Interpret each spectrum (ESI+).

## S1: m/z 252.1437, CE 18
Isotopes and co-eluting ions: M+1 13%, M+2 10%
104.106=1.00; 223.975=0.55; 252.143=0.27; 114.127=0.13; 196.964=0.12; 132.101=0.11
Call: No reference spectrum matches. No formula scored well. Low-mass fragments fit 132.101 C6H14NO2+, 114.127 C7H16N+, 104.106 C5H14NO+. Commonly read as 104.106 (choline), though other structures fit. Retention time: 7.9 min.

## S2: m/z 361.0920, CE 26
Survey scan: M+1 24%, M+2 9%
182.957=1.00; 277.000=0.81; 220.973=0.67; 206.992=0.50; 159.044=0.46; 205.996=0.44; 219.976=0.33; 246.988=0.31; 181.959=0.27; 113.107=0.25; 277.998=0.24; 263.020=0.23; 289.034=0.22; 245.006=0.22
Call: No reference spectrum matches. No formula scored well. Retention time: 7.9 min.

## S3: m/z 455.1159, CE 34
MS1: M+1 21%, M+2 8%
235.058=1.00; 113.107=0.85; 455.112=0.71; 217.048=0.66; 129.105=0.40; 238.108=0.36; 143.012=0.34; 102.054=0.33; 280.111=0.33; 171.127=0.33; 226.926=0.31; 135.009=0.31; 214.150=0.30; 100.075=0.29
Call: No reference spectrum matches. No formula scored well. Low-mass fragments fit 102.054 C4H8NO2+, 100.075 C5H10NO+. Retention time: 8.0 min.

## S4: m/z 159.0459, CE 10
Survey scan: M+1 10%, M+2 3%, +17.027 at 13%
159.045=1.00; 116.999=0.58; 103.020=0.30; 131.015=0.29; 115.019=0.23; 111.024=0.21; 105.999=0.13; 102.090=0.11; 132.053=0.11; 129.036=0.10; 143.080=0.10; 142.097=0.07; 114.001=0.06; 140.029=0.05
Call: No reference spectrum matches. No formula scored well. Mass differences fit C2H4 to 131.015, CH2O to 129.036, C3H6 to 116.999. Retention time: 8.0 min.

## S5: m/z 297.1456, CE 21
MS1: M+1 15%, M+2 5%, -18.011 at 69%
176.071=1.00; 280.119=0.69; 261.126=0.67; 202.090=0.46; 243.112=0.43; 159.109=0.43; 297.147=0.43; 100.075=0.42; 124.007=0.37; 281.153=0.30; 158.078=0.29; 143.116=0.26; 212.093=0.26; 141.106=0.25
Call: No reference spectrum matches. No formula scored well. Mass differences fit NH3 to 280.119. Low-mass fragments fit 100.075 C5H10NO+. Retention time: 8.0 min.

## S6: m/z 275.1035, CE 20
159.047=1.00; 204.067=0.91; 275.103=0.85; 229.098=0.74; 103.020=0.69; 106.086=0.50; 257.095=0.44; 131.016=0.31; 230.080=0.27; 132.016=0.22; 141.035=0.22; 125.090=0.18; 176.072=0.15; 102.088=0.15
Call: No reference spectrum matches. No formula scored well. Mass differences fit CH2O2 to 229.098. Low-mass fragments fit 106.086 C4H12NO2+. Retention time: 8.0 min.

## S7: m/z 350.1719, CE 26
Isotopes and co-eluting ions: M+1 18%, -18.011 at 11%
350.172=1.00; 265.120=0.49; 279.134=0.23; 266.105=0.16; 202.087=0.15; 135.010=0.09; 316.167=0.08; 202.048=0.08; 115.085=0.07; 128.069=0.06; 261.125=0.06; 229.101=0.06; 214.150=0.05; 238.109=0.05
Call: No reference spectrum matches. No formula scored well. Low-mass fragments fit 115.085 C5H11N2O+. Retention time: 8.0 min.

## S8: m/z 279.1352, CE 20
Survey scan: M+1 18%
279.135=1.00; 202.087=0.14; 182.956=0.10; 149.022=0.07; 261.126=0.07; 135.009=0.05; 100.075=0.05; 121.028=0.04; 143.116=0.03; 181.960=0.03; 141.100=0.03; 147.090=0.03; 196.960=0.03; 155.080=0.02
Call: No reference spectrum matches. No formula scored well. Low-mass fragments fit 143.116 C7H15N2O+. Retention time: 8.0 min.

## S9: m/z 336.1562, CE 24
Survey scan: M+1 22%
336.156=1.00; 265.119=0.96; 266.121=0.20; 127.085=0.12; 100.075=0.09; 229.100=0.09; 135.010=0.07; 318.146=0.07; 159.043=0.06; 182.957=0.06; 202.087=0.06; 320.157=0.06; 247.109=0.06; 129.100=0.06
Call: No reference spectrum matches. Candidate ion formulas, none certain: C21H22NO3+ (39% of fragment height); C15H23N5O2P+ (49% of fragment height). Top candidate: [M+H]+ of C21H21NO3. Assuming C21H22NO3+: assigned ions: 318.146 C21H20NO2+, 265.119 C18H17O2+, 247.109 C18H15O+, 229.100 C18H13+, 159.043 C10H7O2+, 100.075 C5H10NO+. Retention time: 8.0 min.

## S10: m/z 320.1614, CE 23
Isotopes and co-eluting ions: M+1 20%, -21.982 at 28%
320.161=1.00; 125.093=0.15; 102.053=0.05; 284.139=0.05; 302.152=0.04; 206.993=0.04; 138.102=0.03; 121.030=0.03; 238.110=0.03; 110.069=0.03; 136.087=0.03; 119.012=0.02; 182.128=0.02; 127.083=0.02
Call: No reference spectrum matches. No formula scored well. Mass differences fit 2 H2O to 284.139. Low-mass fragments fit 138.102 C7H12N3+. Retention time: 8.0 min.

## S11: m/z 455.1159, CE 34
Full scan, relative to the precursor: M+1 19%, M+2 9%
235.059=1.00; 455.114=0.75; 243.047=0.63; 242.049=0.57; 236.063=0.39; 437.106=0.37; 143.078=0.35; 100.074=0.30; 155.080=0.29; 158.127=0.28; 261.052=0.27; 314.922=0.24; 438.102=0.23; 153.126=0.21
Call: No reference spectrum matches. Candidate ion formulas, none certain: C13H23N6O10S+ (51% of fragment height). Low-mass fragments fit 155.080 C7H11N2O2+, 153.126 C10H17O+. Retention time: 8.1 min.

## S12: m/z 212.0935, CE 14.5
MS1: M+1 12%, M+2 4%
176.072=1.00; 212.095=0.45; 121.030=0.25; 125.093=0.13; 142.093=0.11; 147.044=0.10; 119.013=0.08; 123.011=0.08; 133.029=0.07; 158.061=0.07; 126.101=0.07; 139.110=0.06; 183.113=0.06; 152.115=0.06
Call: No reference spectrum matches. No formula scored well. Mass differences fit 2 H2O to 176.072, C3H9NO2 to 121.030. Low-mass fragments fit 139.110 C9H15O+, 126.101 C6H12N3+. Retention time: 8.1 min.

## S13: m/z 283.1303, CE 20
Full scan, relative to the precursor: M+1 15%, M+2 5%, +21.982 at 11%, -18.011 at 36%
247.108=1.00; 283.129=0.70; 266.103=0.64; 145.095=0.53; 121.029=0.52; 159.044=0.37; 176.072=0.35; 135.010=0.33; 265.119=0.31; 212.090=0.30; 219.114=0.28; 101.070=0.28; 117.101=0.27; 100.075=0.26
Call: C10H23N2O5S+; most likely C10H22N2O5S as [M+H]+. No structure assigned. Retention time: 8.1 min.
Assigned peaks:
100.075 C5H10NO+
101.070 C4H9N2O+
117.101 C5H13N2O+
135.010 C4H7O3S+
145.095 C6H13N2O2+
176.072 C7H14NO2S+
219.114 C9H19N2O2S+ (CH2O2 + H2O lost)
247.108 C10H19N2O3S+ (2 H2O lost)
265.119 C10H21N2O4S+ (H2O lost)
266.103 C10H20NO5S+ (NH3 lost)
283.129 C10H23N2O5S+ (precursor)

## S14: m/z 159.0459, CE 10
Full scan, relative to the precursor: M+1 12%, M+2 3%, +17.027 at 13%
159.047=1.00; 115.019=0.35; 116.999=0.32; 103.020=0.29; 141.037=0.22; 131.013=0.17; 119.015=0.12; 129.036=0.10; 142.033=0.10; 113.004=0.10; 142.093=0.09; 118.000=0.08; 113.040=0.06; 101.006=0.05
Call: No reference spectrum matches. No formula scored well. Mass differences fit C2H4 to 131.013, CH2O to 129.036, C3H6 to 116.999, C2H6O to 113.004. Retention time: 8.1 min.

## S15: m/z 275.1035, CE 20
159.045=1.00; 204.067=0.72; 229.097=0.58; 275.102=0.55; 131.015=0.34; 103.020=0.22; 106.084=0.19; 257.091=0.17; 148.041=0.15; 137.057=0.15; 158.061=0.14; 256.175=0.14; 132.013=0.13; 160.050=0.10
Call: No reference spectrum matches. No formula scored well. Mass differences fit CH2O2 to 229.097. Retention time: 8.1 min.

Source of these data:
Organism or sample type: Homo sapiens
Acquired on: Agilent 6550 QTOF
Material: follicular fluid
Method: HILIC positive mode
Clinical group: unexplained infertility
This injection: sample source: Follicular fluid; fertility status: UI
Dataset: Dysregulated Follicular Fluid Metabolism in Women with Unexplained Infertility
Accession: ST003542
